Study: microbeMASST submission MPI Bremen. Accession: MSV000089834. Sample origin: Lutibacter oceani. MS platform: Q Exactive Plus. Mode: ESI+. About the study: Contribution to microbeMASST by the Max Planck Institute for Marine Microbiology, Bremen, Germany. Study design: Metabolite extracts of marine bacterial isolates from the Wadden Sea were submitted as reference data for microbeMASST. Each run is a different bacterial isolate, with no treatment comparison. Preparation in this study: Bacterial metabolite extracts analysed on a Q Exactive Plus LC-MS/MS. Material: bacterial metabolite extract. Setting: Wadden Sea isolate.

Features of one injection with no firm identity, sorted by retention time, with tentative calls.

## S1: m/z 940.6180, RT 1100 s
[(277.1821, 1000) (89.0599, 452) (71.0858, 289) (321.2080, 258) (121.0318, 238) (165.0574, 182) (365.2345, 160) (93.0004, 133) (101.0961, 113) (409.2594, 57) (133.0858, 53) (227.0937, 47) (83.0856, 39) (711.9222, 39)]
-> Best ion formula, uncertain: C44H94NO17S+. Estimated probability 0.60.
Annotated peaks: 71.0858 = C5H11+; 89.0599 = C4H9O2+; 93.0004 = C2H5O2S+; 101.0961 = C6H13O+; 121.0318 = C4H9O2S+; 133.0858 = C6H13O3+; 165.0574 = C6H13O3S+; 277.1821 = C14H29O3S+; 321.2080 = C16H33O4S+; 365.2345 = C18H37O5S+
Candidates for C44H90O17S [M+NH4]+, with the chance of each: CCCCCCCCCCS(=O)(=O)CCOCCOCCOCCOCCOCCOCCOCCOCCOCCOCCOCCOCCOCCOCCOCCCC (in silico) (9%); CCCCCCCCCCCCS(=O)(=O)OCCOCCOCCOCCOCCOCCOCCOCCOCCOCCOCCOCCOCCOCCOCCCC (in silico) (3%); other (88%)

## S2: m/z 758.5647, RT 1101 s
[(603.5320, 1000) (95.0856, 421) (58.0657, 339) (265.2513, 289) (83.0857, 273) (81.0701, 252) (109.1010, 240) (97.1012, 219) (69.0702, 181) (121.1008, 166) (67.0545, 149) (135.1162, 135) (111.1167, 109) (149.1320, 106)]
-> Ion C42H81NO8P+, likely [M+H]+ of C42H80NO8P; structure open. Class: Glycerophospholipids. Estimated probability 0.98.
Annotated peaks: 58.0657 = C3H8N+; 67.0545 = C5H7+; 69.0702 = C5H9+; 81.0701 = C6H9+; 83.0857 = C6H11+; 95.0856 = C7H11+; 97.1012 = C7H13+; 109.1010 = C8H13+; 111.1167 = C8H15+; 121.1008 = C9H13+; 135.1162 = C10H15+; 149.1320 = C11H17+; 265.2513 = C18H33O+; 603.5320 = C39H71O4+
Candidates for C42H80NO8P [M+H]+, with the chance of each: CCCCCCCCC=CCCCCCCCC(=O)OCC(COP(=O)(O)OCCNC)OC(=O)CCCCCCCC=CCCCCCCCC (30%); CCCCCCCCC=CCCCCCCCC(=O)OCC(COP(=O)(O)OCCCN)OC(=O)CCCCCCCC=CCCCCCCCC (3%); other (67%)

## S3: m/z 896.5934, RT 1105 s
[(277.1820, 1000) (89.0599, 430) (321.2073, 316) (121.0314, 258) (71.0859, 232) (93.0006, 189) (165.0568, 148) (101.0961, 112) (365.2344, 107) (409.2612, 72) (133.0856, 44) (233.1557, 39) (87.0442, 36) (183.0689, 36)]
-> Low-mass fragments fit 101.0961 C6H13O+, 89.0599 C4H9O2+, 71.0859 C5H11+. No confident formula. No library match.

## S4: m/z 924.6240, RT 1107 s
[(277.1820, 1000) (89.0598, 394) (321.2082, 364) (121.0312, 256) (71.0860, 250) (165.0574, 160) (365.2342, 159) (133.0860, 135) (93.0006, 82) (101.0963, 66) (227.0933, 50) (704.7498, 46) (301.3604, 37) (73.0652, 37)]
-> Low-mass fragments fit 133.0860 C6H13O3+, 101.0963 C6H13O+, 89.0598 C4H9O2+, 71.0860 C5H11+. No confident formula. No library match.

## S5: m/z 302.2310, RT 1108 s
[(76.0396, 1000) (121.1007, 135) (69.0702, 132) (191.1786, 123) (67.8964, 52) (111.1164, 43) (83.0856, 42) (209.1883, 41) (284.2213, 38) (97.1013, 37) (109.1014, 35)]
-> Tentatively the lipid FA 14:0;O amide of glycine (C16H31NO4, [M+H]+). Estimated probability 0.83.
Annotated peaks: 69.0702 = C5H9+; 76.0396 = C2H6NO2+; 83.0856 = C6H11+; 111.1164 = C8H15+; 121.1007 = C9H13+; 191.1786 = C14H23+

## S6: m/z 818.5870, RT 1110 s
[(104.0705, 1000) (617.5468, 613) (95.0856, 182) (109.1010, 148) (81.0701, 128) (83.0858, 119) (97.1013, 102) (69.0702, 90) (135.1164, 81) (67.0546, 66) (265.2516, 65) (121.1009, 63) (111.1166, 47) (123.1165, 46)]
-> Low-mass fragments fit 135.1164 C10H15+, 121.1009 C9H13+, 109.1010 C8H13+, 104.0705 C4H10NO2+, 97.1013 C7H13+, 95.0856 C7H11+, 83.0858 C6H11+, 81.0701 C6H9+, 69.0702 C5H9+, 67.0546 C5H7+. No confident formula. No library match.

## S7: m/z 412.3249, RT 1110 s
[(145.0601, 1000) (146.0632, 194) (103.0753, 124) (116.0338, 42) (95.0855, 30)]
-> Low-mass fragments fit 145.0601 C5H9N2O3+, 103.0753 C5H11O2+. No confident formula. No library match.

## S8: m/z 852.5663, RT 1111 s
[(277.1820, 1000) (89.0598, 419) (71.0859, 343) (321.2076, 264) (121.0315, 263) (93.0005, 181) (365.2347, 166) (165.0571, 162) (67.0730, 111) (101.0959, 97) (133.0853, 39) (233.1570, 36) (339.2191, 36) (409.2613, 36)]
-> Low-mass fragments fit 101.0959 C6H13O+, 89.0598 C4H9O2+, 71.0859 C5H11+. No confident formula. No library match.

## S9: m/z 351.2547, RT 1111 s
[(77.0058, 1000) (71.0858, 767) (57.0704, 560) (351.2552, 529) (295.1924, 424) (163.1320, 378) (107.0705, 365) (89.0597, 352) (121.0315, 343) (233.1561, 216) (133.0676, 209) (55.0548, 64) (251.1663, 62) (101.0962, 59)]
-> Best ion formula, uncertain: C18H39O4S+. Estimated probability 0.58.
Annotated peaks: 55.0548 = C4H7+; 57.0704 = C4H9+; 71.0858 = C5H11+; 77.0058 = C2H5OS+; 101.0962 = C6H13O+; 107.0705 = C4H11O3+; 121.0315 = C4H9O2S+; 133.0676 = C6H13OS+; 163.1320 = C8H19O3+; 233.1561 = C12H25O2S+; 251.1663 = C12H27O3S+; 295.1924 = C14H31O4S+ (C4H8 lost); 351.2552 = precursor

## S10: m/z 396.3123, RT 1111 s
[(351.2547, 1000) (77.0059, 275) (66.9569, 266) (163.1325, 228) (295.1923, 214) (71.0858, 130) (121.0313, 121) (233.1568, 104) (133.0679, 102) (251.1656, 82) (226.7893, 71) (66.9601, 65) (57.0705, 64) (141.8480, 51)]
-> Low-mass fragments fit 163.1325 C8H19O3+, 71.0858 C5H11+, 57.0705 C4H9+. No confident formula. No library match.

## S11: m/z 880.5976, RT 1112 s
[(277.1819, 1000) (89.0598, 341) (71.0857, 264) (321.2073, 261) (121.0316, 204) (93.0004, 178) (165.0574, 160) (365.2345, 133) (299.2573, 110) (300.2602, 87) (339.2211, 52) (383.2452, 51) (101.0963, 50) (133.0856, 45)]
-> Low-mass fragments fit 89.0598 C4H9O2+, 71.0857 C5H11+. No confident formula. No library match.

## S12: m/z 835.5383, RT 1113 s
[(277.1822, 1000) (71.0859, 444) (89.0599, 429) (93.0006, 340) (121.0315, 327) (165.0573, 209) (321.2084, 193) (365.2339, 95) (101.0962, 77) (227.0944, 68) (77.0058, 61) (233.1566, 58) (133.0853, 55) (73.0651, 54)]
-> Low-mass fragments fit 101.0962 C6H13O+, 89.0599 C4H9O2+, 73.0651 C4H9O+, 71.0859 C5H11+. No confident formula. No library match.

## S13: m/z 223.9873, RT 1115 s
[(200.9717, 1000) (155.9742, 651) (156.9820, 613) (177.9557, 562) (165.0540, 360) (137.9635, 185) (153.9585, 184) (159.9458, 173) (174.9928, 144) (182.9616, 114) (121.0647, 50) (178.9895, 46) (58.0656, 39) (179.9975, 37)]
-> Reads as inorganic or metal-containing ion. Estimated probability 0.80.

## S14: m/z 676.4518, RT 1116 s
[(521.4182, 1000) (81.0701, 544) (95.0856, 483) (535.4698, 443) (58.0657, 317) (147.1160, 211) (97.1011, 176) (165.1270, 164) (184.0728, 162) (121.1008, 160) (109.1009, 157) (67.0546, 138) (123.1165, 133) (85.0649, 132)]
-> Tentative formulas, best first: C35H67NO9P+ (95% of fragment height). If C35H67NO9P+: fragment formulas: 535.4698 C34H63O4+, 521.4182 C32H57O5+, 184.0728 C5H15NO4P+, 165.1270 C11H17O+, 147.1160 C11H15+, 123.1165 C9H15+, 121.1008 C9H13+, 109.1009 C8H13+, 97.1011 C7H13+, 95.0856 C7H11+, 85.0649 C5H9O+, 81.0701 C6H9+, 67.0546 C5H7+, 58.0657 C3H8N+. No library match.

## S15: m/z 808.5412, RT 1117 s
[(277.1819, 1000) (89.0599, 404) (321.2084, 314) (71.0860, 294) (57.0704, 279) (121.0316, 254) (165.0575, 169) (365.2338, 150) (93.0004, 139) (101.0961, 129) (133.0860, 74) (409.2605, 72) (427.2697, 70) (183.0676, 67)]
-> Low-mass fragments fit 133.0860 C6H13O3+, 101.0961 C6H13O+, 89.0599 C4H9O2+, 71.0860 C5H11+, 57.0704 C4H9+. No confident formula. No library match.

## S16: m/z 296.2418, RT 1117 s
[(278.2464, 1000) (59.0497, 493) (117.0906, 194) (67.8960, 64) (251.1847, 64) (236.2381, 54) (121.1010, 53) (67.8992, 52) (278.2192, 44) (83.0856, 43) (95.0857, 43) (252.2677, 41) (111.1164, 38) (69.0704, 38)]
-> Best ion formula, uncertain: C14H34NO5+. A better scan would help confirm this.

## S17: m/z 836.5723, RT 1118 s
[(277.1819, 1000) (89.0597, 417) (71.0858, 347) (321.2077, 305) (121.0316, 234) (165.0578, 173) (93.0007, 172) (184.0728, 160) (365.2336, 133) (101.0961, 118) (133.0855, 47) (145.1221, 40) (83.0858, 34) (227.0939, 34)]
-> Low-mass fragments fit 101.0961 C6H13O+, 89.0597 C4H9O2+, 71.0858 C5H11+. No confident formula. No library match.

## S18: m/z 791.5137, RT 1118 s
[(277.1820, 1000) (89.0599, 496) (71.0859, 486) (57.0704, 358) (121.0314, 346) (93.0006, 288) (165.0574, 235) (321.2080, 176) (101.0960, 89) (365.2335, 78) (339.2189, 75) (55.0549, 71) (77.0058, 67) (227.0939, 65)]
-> Low-mass fragments fit 101.0960 C6H13O+, 89.0599 C4H9O2+, 71.0859 C5H11+, 57.0704 C4H9+, 55.0549 C4H7+. No confident formula. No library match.

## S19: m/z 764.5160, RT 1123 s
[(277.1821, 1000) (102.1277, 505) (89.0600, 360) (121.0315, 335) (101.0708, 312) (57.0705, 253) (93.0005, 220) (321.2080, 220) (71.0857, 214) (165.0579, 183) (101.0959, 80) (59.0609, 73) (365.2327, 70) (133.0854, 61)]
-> Best ion formula, uncertain: C36H78NO13S+. Estimated probability 0.51.
Annotated peaks: 57.0705 = C4H9+; 71.0857 = C5H11+; 89.0600 = C4H9O2+; 93.0005 = C2H5O2S+; 101.0959 = C6H13O+; 121.0315 = C4H9O2S+; 133.0854 = C6H13O3+; 165.0579 = C6H13O3S+; 277.1821 = C14H29O3S+; 321.2080 = C16H33O4S+; 365.2327 = C21H33O5+

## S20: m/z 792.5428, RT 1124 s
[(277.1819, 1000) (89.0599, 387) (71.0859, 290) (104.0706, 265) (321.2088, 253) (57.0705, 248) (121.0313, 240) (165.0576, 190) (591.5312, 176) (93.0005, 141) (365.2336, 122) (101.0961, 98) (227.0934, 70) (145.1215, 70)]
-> Low-mass fragments fit 104.0706 C4H10NO2+, 101.0961 C6H13O+, 89.0599 C4H9O2+, 71.0859 C5H11+, 57.0705 C4H9+. No confident formula. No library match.

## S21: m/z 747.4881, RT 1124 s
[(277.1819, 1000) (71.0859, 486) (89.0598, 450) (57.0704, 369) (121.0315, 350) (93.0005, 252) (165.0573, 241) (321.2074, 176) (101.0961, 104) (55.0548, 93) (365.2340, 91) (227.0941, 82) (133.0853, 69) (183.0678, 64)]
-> Best ion formula, uncertain: C41H73NaO8P+. This ion alone may not settle the call.

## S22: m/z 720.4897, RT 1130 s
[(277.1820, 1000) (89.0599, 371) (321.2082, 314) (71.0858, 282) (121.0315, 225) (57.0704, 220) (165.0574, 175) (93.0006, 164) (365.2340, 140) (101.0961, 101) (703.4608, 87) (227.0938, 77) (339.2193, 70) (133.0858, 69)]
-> Best ion formula, uncertain: C34H74NO12S+. Estimated probability 0.64.
Annotated peaks: 57.0704 = C4H9+; 71.0858 = C5H11+; 89.0599 = C4H9O2+; 93.0006 = C2H5O2S+; 101.0961 = C6H13O+; 121.0315 = C4H9O2S+; 133.0858 = C6H13O3+; 165.0574 = C6H13O3S+; 321.2082 = C16H33O4S+; 339.2193 = C16H35O5S+; 365.2340 = C18H37O5S+

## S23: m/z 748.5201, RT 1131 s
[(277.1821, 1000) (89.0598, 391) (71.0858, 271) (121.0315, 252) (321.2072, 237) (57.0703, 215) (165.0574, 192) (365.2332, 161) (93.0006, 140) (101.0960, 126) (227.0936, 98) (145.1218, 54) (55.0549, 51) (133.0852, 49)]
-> Low-mass fragments fit 145.1218 C8H17O2+, 101.0960 C6H13O+, 89.0598 C4H9O2+, 71.0858 C5H11+, 57.0703 C4H9+, 55.0549 C4H7+. No confident formula. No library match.

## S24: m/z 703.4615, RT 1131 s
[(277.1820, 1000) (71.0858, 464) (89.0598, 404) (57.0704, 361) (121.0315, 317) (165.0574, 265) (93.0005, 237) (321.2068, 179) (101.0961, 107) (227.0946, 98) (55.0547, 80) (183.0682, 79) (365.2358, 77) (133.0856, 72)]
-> [M+K]+ of C38H68N2O7; a weak lead is CCCCCCC=CCCCCCCCC(=O)OC(C=CCCCCCCC)CCCCCCC(=O)NCC(=O)NC(CO)C(=O)O or something close to it. Class: Carboxylic acids and derivatives. This ion alone may not settle the call. Estimated probability 0.51.
Annotated peaks: 55.0547 = C4H7+; 57.0704 = C4H9+; 71.0858 = C5H11+; 101.0961 = C6H13O+; 165.0574 = C12H7N+•; 227.0946 = C12H16KN2+; 277.1820 = C20H23N+•; 321.2068 = C19H29O4+; 365.2358 = C22H34KN2+

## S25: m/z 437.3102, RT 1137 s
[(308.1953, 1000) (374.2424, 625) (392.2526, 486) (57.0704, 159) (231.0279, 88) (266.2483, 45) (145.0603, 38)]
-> Best ion formula, uncertain: C23H41N4O4+. Estimated probability 0.54.
Annotated peaks: 57.0704 = C4H9+; 266.2483 = C17H32NO+; 308.1953 = C16H26N3O3+; 374.2424 = C21H32N3O3+ (C2H9NO lost); 392.2526 = C21H34N3O4+ (C2H7N lost)

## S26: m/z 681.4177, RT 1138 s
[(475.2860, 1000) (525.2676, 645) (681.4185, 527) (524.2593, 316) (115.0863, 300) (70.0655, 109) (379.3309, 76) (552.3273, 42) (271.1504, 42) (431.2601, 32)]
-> Low-mass fragments fit 115.0863 C5H11N2O+, 70.0655 C4H8N+. No confident formula. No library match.

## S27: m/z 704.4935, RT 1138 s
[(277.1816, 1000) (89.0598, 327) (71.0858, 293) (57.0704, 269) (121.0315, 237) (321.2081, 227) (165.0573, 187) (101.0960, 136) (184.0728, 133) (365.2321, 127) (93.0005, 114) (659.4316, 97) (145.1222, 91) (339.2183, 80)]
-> Low-mass fragments fit 145.1222 C8H17O2+, 101.0960 C6H13O+, 89.0598 C4H9O2+, 71.0858 C5H11+, 57.0704 C4H9+. No confident formula. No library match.

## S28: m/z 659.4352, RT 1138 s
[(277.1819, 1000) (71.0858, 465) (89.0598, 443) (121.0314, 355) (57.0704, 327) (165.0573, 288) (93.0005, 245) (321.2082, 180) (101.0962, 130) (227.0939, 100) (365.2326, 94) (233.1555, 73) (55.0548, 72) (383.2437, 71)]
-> Best ion formula, uncertain: C32H67O11S+. Estimated probability 0.51.
Annotated peaks: 55.0548 = C4H7+; 57.0704 = C4H9+; 71.0858 = C5H11+; 89.0598 = C4H9O2+; 93.0005 = C2H5O2S+; 101.0962 = C6H13O+; 121.0314 = C4H9O2S+; 165.0573 = C6H13O3S+; 227.0939 = C8H19O5S+; 277.1819 = C14H29O3S+; 321.2082 = C16H33O4S+

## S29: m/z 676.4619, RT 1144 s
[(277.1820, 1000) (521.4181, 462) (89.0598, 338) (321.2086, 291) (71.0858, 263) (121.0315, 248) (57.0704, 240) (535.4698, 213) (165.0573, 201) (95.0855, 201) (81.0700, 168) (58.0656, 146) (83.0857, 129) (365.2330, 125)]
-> Best ion formula, uncertain: C32H70NO11S+. Estimated probability 0.54.
Annotated peaks: 57.0704 = C4H9+; 71.0858 = C5H11+; 81.0700 = C6H9+; 83.0857 = C6H11+; 89.0598 = C4H9O2+; 95.0855 = C7H11+; 121.0315 = C4H9O2S+; 165.0573 = C6H13O3S+; 321.2086 = C16H33O4S+; 365.2330 = C21H33O5+
